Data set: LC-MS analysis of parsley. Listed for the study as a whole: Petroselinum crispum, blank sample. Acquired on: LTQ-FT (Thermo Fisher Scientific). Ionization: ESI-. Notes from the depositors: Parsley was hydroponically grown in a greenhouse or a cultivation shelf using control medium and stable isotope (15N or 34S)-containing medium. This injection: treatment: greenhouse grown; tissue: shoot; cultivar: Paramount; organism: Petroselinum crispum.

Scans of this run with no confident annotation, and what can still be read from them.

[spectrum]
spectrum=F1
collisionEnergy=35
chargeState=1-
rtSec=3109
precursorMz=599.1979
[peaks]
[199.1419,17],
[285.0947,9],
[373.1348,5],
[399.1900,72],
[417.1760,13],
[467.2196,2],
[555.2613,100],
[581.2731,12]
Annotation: Tentative composition C27H35O15-. This scan alone may not settle the call. Some main peaks are unassigned, so the spectrum may be mixed.

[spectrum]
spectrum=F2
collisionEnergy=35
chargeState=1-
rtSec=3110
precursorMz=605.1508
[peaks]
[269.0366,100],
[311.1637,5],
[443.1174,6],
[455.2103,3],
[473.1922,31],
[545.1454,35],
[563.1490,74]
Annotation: Tentative composition C28H29O15-. This scan alone may not settle the call. Some main peaks are unassigned, so the spectrum may be mixed.

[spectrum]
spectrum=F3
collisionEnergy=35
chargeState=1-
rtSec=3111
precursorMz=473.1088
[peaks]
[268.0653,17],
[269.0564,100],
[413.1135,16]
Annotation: Unassigned.

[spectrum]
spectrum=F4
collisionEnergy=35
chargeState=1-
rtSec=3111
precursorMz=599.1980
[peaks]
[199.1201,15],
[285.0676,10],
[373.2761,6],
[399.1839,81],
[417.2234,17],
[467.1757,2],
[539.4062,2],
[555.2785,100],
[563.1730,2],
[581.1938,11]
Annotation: Tentative composition C27H35O15-. This scan alone may not settle the call. Some main peaks are unassigned, so the spectrum may be mixed.

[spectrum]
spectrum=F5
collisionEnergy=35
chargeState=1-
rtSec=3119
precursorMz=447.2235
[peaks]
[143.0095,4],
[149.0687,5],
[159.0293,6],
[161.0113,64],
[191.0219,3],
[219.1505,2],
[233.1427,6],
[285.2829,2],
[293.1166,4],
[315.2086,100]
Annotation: Tentative composition C21H35O10-. Another ion of the same compound would help confirm this. Some main peaks are unassigned, so the spectrum may be mixed.

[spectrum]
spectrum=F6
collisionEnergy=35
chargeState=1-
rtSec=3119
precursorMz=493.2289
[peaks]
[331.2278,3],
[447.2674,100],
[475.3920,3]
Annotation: Tentative composition C22H37O12-. This scan alone may not settle the call. Some main peaks are unassigned, so the spectrum may be mixed.

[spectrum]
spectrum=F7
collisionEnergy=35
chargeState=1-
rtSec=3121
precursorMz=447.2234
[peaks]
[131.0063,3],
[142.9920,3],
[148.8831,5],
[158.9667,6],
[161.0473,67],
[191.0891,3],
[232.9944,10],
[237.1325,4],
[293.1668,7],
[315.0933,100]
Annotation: Tentative composition C21H35O10-. Another ion of the same compound would help confirm this. Some main peaks are unassigned, so the spectrum may be mixed.

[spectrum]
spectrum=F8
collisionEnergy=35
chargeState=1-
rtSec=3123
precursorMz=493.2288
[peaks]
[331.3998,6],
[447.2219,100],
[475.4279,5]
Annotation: Tentative composition C22H37O12-. (p = 0.78).
Peak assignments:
m/z 447.2219 C21H35O10-

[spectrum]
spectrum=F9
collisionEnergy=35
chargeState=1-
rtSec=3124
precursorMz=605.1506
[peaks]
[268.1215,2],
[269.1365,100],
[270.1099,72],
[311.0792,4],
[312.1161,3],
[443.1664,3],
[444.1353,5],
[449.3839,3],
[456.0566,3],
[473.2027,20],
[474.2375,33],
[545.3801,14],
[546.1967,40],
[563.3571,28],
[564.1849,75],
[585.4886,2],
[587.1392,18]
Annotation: Tentative composition C28H29O15-. This scan alone may not settle the call. Some main peaks are unassigned, so the spectrum may be mixed.

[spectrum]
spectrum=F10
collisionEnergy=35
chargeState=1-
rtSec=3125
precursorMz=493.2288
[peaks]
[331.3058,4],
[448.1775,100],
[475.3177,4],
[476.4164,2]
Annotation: Tentative composition C22H37O12-. This scan alone may not settle the call. Some main peaks are unassigned, so the spectrum may be mixed.

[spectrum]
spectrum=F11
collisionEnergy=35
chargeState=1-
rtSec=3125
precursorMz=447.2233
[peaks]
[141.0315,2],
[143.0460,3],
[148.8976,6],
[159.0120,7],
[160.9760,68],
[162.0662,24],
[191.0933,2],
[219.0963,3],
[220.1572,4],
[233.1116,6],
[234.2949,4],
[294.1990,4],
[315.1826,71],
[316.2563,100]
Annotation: Tentative composition C21H35O10-. Some main peaks are unassigned, so the spectrum may be mixed.

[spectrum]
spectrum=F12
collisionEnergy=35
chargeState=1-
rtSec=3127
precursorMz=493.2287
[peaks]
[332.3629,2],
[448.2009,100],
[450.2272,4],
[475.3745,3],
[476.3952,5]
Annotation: Tentative composition C22H37O12-. This scan alone may not settle the call. Some main peaks are unassigned, so the spectrum may be mixed.

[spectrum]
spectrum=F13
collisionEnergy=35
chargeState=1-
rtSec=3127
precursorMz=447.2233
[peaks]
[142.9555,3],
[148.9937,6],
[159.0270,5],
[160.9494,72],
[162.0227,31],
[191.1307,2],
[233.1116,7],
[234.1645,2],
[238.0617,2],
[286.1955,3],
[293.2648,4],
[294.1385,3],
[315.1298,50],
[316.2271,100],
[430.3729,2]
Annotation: Tentative composition C21H35O10-. Another ion of the same compound would help confirm this.

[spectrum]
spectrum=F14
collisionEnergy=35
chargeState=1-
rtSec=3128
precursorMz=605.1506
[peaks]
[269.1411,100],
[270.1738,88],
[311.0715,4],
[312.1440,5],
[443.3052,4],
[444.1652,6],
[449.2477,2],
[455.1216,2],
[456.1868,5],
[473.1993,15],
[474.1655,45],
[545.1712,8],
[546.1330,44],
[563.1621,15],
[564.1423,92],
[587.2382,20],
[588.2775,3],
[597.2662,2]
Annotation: Tentative composition C28H29O15-. Another ion of the same compound would help confirm this. Some main peaks are unassigned, so the spectrum may be mixed.

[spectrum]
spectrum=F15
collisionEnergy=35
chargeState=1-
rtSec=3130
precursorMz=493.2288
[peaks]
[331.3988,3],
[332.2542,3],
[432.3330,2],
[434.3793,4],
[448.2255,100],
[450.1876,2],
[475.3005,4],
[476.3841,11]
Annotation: Tentative composition C22H37O12-. Another ion of the same compound would help confirm this. Some main peaks are unassigned, so the spectrum may be mixed.
